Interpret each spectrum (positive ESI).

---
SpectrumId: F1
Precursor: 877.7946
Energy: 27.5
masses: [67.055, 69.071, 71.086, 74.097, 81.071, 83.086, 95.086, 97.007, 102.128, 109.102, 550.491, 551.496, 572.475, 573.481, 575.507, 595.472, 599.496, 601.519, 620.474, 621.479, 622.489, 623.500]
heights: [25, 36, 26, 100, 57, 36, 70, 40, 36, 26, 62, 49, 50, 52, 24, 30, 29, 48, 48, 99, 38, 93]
annotation: ["C5H7+", "C5H9+", "C5H11+", "C4H12N+", "C6H9+", "C6H11+", "C7H11+", null, "C6H16N+", "C8H13+", null, null, null, null, "C37H67O4+", "C34H63N2O6+", null, "C34H69N2O6+", null, null, null, "C36H67N2O6+"]
Interpretation: Best ion formula, uncertain: C54H105N2O6+. Another ion of the same compound would help confirm this. (p = 0.73). RT = 19.1 min

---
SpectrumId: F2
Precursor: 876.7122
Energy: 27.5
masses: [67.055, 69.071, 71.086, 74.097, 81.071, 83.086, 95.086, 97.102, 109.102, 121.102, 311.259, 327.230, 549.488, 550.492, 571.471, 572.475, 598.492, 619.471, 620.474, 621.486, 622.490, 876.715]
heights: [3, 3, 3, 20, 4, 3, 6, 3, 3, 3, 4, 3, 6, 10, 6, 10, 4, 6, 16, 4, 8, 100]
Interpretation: Best ion formula, uncertain: C55H96NaO6+. What was isolated is the M+1 isotope of that ion. The spectrum may be mixed. RT = 19.1 min

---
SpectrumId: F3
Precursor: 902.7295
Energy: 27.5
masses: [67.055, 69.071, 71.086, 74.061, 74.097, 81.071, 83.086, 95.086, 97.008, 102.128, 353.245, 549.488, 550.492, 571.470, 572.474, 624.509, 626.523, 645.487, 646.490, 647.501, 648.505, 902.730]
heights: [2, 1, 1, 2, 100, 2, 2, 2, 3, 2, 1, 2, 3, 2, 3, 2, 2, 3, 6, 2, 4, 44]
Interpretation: Best ion formula, uncertain: C57H98NaO6+. What was isolated is the M+1 isotope of that ion. The spectrum may be mixed. RT = 19.2 min

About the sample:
Organism: Homo sapiens
MS platform: Thermo Q Exactive Orbitrap
Strain: TERT-hWA
Treatment: adipogenic differentiation cocktail
Extract: hexane phase
Time: day 12
Material: Adipocyte spheroids
Method: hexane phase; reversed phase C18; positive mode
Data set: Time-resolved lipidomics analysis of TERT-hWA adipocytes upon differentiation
